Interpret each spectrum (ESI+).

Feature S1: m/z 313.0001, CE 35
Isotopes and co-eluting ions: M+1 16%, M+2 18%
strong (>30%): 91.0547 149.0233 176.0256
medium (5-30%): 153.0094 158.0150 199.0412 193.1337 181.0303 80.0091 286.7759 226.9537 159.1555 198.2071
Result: By mass alone: 149.0233 C8H5O3+, 91.0547 C7H7+. Possible markers: 149.0233 (phthalate), 91.0547 (benzyl or tropylium). No formula scored well. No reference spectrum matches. Retention 14.5 min.

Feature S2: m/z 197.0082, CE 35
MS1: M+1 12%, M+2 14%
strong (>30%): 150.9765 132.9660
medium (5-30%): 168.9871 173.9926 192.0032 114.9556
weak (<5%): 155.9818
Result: Likely inorganic or metal-containing ion. Confidence 0.80. Retention 14.3 min.

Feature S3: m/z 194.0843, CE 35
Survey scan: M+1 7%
strong (>30%): 194.0845 [precursor] 72.0814 [C4H10N+] 135.0440
medium (5-30%): 123.0111 [C3H7O3S+ (C4H9N lost)] 58.0659 [C3H8N+] 147.0803 171.0613 71.0736
weak (<5%): 141.0216
Result: Ion formula probably C7H16NO3S+. Confidence 0.77. Retention 14.2 min.

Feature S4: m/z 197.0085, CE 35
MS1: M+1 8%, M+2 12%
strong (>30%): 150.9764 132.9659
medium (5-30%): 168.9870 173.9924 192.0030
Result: Likely inorganic or metal-containing ion. Confidence 0.80. Retention 14.4 min.

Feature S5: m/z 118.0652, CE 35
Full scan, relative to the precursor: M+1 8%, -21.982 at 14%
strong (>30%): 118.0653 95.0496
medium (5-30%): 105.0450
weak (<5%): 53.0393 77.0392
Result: Ion formula probably C8H8N+. Retention 14.2 min.

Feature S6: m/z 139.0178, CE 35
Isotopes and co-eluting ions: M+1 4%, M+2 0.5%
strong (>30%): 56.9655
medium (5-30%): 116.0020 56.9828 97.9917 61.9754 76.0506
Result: Probably not a sample metabolite as such: calcium adduct ion, CaC4H7N2O+. A better scan would help confirm this. Confidence 0.91. Retention 14.4 min.

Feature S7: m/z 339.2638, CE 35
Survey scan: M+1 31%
strong (>30%): 276.1956 [C17H26NO2+ (C2H9NO lost)] 266.9573 234.1853 [C15H24NO+] 220.1330 161.0960 [C11H13O+] 312.9070
medium (5-30%): 289.9395 69.0705 [C5H9+] 83.0860 [C6H11+] 57.0706 [C4H9+] 282.9352 304.9162 97.1016 [C7H13+] 304.3064 322.3181 135.1170 [C10H15+] 203.1068 248.9464
Result: Ion formula probably C19H35N2O3+. Confidence 0.56. Retention 14.2 min.

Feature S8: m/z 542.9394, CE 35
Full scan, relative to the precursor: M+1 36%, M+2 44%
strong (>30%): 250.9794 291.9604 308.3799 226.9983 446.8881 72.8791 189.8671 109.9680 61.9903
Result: Likely inorganic or metal-containing ion. Confidence 0.65. Retention 14.1 min.

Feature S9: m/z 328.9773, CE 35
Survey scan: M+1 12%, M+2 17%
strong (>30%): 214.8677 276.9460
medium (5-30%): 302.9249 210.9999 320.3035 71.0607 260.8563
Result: Likely inorganic or metal-containing ion. Confidence 0.80. Retention 14.2 min.

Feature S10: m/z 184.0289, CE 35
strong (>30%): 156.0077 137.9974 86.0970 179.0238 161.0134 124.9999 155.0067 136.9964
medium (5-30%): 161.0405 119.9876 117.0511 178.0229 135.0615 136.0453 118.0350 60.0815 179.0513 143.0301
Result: Probably not a sample metabolite as such: iron adduct ion, FeC6H12N2O+. Confidence 0.80. The spectrum may be mixed. Retention 14.1 min.

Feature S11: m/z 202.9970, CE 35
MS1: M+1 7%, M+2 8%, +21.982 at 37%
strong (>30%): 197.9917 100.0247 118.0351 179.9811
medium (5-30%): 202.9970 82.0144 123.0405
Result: Probably not a sample metabolite as such: magnesium adduct ion, MgC4H7N2O4S+. Confidence 0.50. Retention 14.4 min.

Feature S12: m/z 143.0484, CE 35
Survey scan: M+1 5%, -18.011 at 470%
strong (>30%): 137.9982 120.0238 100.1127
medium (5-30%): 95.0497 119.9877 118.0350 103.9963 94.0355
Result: By mass alone: 95.0497 C6H7O+. No formula scored well. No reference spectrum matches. Retention 14.4 min.

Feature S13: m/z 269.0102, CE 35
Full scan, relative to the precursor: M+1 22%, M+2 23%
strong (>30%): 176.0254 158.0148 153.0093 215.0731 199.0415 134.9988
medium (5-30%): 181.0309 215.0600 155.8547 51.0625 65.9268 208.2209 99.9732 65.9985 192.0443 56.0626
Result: Likely metal adduct ion. Confidence 0.51. Retention 14.3 min.

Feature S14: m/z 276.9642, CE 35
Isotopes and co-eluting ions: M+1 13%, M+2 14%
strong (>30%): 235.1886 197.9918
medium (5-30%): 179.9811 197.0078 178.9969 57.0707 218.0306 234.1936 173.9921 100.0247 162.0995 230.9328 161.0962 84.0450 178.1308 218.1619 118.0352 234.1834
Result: Mass differences fit SO3 to 197.0078. No formula scored well. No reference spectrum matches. Retention 14.5 min.

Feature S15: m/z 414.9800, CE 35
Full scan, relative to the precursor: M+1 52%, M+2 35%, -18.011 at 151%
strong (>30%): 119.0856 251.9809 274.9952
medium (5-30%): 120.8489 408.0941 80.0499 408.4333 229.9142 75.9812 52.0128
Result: By mass alone: 119.0856 C9H11+, 80.0499 C5H6N+. No formula scored well. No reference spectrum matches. Retention 14.4 min.

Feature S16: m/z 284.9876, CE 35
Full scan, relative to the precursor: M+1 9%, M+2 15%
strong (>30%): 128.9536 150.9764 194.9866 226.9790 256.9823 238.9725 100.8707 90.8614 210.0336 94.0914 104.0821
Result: Likely inorganic or metal-containing ion. Confidence 0.65. Retention 14.2 min.

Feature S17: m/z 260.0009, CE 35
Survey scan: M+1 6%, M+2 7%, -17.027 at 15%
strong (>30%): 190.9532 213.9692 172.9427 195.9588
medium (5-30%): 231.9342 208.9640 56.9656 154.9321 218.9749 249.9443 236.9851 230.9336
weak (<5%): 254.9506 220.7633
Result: Likely inorganic or metal-containing ion. Confidence 0.80. Retention 14.5 min.

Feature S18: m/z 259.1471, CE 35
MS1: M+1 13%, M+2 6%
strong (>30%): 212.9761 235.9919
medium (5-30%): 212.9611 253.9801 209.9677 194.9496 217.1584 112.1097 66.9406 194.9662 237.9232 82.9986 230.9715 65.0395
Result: Likely inorganic or metal-containing ion. A better scan would help confirm this. Confidence 0.78. Retention 14.3 min.

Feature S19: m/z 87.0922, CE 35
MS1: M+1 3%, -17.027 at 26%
strong (>30%): 70.0658 [C4H8N+ (NH3 lost)]
medium (5-30%): 87.0922 [precursor]
Result: C4H11N2+; most likely C4H10N2 as [M+H]+. No structure assigned. Confidence 0.87. Retention 14.5 min.

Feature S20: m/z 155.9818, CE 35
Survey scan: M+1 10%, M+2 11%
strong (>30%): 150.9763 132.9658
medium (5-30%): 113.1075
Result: Likely inorganic or metal-containing ion. Confidence 0.80. Retention 14.3 min.

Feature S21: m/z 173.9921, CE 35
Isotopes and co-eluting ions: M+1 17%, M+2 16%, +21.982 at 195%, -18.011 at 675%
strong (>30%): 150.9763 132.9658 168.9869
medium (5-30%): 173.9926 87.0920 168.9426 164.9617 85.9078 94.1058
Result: Likely inorganic or metal-containing ion. Confidence 0.80. Retention 14.4 min.

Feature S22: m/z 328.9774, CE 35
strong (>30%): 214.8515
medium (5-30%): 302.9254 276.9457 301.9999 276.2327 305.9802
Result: Likely inorganic or metal-containing ion. A better scan would help confirm this. Confidence 0.78. Retention 14.4 min.

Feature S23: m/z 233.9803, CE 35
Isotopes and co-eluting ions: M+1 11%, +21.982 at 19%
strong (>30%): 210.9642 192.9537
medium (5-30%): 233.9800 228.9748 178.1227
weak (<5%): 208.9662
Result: Likely inorganic or metal-containing ion. Confidence 0.80. Retention 14.1 min.

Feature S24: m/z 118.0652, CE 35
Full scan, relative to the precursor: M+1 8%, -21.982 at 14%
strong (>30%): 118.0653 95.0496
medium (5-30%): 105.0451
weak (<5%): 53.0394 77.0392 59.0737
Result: Ion formula probably C8H8N+. Retention 14.5 min.

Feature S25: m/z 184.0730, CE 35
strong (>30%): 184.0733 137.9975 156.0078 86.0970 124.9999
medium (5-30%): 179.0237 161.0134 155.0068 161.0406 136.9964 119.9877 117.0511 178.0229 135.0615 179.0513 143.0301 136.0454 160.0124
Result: Composition C5H15NO4P+; not identified further. A better scan would help confirm this. Some main peaks are unassigned, so the spectrum may be mixed. The spectrum may be mixed. Retention 14.1 min.

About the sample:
Mass spectrometer: Q Exactive
Method: HILIC positive mode DDA
Run type: pooled QC
Sample: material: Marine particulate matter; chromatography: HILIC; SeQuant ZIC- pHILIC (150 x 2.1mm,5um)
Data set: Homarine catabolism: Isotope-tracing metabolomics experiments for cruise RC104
